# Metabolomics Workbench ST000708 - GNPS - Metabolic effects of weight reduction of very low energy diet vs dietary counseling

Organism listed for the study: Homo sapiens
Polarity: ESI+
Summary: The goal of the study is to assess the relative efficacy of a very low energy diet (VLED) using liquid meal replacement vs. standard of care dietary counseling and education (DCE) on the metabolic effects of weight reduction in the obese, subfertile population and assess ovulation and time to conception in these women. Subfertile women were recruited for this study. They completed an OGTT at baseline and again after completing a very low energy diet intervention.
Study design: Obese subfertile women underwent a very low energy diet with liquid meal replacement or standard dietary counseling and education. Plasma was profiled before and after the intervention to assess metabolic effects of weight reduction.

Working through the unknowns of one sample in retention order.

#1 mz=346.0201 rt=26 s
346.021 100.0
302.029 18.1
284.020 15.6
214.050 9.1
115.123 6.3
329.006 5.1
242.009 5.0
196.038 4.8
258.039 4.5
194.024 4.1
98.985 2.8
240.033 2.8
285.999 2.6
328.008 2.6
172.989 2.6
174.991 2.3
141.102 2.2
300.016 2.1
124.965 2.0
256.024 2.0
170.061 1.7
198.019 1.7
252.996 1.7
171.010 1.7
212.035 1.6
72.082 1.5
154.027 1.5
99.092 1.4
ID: Reads as metal adduct ion.

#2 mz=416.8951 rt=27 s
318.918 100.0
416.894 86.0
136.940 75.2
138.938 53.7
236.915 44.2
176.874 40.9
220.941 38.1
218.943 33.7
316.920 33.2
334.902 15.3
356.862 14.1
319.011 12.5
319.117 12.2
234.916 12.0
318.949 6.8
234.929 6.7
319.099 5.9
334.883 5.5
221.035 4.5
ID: Reads as inorganic or metal-containing ion.

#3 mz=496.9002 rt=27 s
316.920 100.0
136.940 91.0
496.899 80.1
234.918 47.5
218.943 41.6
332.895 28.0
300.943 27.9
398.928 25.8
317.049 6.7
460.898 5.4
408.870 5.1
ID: Reads as inorganic or metal-containing ion.

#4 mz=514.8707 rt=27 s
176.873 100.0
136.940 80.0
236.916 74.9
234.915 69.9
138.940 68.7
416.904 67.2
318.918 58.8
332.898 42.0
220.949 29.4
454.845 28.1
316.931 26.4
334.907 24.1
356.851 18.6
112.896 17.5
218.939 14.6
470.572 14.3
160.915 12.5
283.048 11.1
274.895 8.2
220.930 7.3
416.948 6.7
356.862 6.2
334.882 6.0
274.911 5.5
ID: Reads as inorganic or metal-containing ion.

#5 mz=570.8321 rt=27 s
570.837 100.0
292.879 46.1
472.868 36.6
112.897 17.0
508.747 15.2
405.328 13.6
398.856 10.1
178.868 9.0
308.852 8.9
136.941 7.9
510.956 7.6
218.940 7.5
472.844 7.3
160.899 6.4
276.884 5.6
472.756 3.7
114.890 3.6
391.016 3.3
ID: Reads as inorganic or metal-containing ion. This scan alone may not settle the call.

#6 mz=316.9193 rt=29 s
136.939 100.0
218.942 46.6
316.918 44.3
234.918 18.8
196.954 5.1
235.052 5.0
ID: Reads as salt cluster ion (C4H9O8PNaK2+).

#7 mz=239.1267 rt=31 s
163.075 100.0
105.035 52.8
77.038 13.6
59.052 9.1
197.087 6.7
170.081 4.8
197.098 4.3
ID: Likely formula C13H18O4 ([M+H]+, ion C13H19O4+). Likely class: Benzene and substituted derivatives. This scan alone may not settle the call.
Possible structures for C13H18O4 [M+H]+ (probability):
1-(2-hydroxypropoxy)propan-2-yl benzoate, CC(O)COCC(C)OC(=O)c1ccccc1: 30%
3-(3-hydroxypropoxy)propyl benzoate, O=C(OCCCOCCCO)c1ccccc1: 11%
2-(2-hydroxypropoxy)propyl benzoate, CC(O)COC(C)COC(=O)c1ccccc1: 5%
1-(1-hydroxypropan-2-yloxy)propan-2-yl benzoate, CC(CO)OCC(C)OC(=O)c1ccccc1: 5%
2-(1-hydroxypropan-2-yloxy)propyl benzoate, CC(CO)OC(C)COC(=O)c1ccccc1: 3%
none of these: 46%
Peaks:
m/z 77.038 C6H5+
m/z 163.075 C10H11O2+ loss of C3H8O2

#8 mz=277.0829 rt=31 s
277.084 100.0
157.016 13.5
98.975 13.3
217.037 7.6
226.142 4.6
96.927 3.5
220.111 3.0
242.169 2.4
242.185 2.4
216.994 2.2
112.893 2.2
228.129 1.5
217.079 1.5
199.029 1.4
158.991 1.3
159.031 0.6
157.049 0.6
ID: Best ion formula, uncertain: C13H18KO4+. Another ion of the same compound would help confirm this.

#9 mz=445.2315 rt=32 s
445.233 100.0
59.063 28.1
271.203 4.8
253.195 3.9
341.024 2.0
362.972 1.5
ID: Best ion formula, uncertain: C24H33N2O6+. Another ion of the same compound would help confirm this.

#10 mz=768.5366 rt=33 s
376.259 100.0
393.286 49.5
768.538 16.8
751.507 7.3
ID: Best ion formula, uncertain: C42H70N7O6+. Another ion of the same compound would help confirm this.
Peaks:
m/z 376.259 C21H34N3O3+
m/z 751.507 C42H67N6O6+ loss of NH3
m/z 768.538 C42H70N7O6+ precursor

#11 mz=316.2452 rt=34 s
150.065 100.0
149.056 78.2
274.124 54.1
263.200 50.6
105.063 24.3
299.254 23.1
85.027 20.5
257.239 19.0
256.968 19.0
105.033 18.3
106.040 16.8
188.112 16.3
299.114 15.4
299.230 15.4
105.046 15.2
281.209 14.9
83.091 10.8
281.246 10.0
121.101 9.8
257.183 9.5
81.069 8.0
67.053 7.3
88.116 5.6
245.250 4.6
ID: Precursor loses H2O + NH3 to 281.209. Low-mass fragments fit 81.069 C6H9+.

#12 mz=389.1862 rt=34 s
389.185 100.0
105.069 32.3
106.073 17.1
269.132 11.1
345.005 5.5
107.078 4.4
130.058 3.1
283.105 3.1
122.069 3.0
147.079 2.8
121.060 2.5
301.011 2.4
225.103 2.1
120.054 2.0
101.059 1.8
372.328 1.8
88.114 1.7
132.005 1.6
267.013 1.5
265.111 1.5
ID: Best ion formula, uncertain: C21H29N2O3S+. This scan alone may not settle the call.
Peaks:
m/z 101.059 C5H9O2+
m/z 105.069 C8H9+
m/z 121.060 C3H9N2O3+
m/z 147.079 C10H11O+
m/z 225.103 C14H13N2O+
m/z 269.132 C13H21N2O2S+
m/z 283.105 C16H15N2O3+
m/z 389.185 C21H29N2O3S+ precursor

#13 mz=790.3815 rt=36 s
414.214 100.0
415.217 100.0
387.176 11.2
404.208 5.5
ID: Best ion formula, uncertain: C44H56NO12+. Another ion of the same compound would help confirm this.
Peaks:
m/z 404.208 C22H30NO6+
m/z 414.214 C20H32NO8+
m/z 415.217 C17H35O11+

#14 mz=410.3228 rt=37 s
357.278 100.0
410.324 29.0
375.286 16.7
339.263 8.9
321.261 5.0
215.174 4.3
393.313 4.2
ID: Likely ChenoDeoxyCholic acid, CC(CCC(=O)O)C1CCC2C3C(O)CC4CC(O)CCC4(C)C3CCC12C or a close isomer (C24H40O4, [M+NH4]+). This scan alone may not settle the call.
Possible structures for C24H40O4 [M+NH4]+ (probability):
Deoxycholic acid, CC(CCC(=O)O)C1CCC2C3CCC4CC(O)CCC4(C)C3CC(O)C12C: 24%
ChenoDeoxyCholic acid, CC(CCC(=O)O)C1CCC2C3C(O)CC4CC(O)CCC4(C)C3CCC12C: 8%
Hyodeoxycholic acid, CC(CCC(=O)O)C1CCC2C3CC(O)C4CC(O)CCC4(C)C3CCC12C: 7%
11beta,12beta-Dihydroxy-5beta-cholan-24-oic Acid, CC(CCC(=O)O)C1CCC2C3CCC4CCCCC4(C)C3C(O)C(O)C12C: 4%
CC(CCC(=O)O)C1CCC2C3CCC4CC(O)CCC4(C)C3C(O)CC12C: 4%
none of these: 53%
Peaks:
m/z 357.278 C24H37O2+ loss of 2 H2O + NH3
m/z 375.286 C24H39O3+ loss of H2O + NH3
m/z 410.324 C24H44NO4+ precursor

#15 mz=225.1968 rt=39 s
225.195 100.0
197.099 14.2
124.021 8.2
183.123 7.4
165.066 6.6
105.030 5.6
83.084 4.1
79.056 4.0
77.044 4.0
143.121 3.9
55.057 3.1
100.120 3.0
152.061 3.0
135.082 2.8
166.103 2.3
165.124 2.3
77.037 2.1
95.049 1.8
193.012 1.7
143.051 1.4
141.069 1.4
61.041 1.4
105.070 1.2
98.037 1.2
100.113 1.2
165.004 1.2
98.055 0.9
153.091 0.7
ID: Best ion formula, uncertain: C13H25N2O+.

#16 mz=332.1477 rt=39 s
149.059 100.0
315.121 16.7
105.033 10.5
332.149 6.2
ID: [M+NH4]+ of C18H18O5, probably Diethylene glycol dibenzoate, O=C(OCCOCCOC(=O)c1ccccc1)c1ccccc1. Likely class: Benzene and substituted derivatives.
Possible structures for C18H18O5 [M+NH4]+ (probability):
Diethylene glycol dibenzoate, O=C(OCCOCCOC(=O)c1ccccc1)c1ccccc1: 87%
none of these: 13%
Peaks:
m/z 105.033 C7H5O+ benzoyl
m/z 149.059 C9H9O2+ (piece *CCOC(=O)c1ccccc1)
m/z 315.121 C18H19O5+ loss of NH3
m/z 332.149 C18H22NO5+ precursor

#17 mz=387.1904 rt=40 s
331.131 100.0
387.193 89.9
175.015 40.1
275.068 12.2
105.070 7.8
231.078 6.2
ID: Best ion formula, uncertain: C21H27N2O5+. This scan alone may not settle the call.
Peaks:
m/z 105.070 C8H9+
m/z 231.078 C12H11N2O3+
m/z 331.131 C17H19N2O5+ loss of C4H8
m/z 387.193 C21H27N2O5+ precursor

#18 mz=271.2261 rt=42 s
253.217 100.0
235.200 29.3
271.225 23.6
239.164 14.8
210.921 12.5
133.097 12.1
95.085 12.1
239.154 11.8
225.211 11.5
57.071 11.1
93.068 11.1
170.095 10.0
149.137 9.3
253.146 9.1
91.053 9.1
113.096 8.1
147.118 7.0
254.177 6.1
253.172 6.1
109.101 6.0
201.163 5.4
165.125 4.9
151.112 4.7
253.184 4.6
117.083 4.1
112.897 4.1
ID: Likely formula C16H30O3 ([M+H]+, ion C16H31O3+).

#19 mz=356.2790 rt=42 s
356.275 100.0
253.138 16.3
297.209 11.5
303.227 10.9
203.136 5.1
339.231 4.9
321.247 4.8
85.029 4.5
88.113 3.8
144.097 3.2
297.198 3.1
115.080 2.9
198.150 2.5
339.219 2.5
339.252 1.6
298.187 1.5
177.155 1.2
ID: Precursor loses NH3 to 339.252. Low-mass fragments fit 88.113 C5H14N+, 85.029 C4H5O2+.
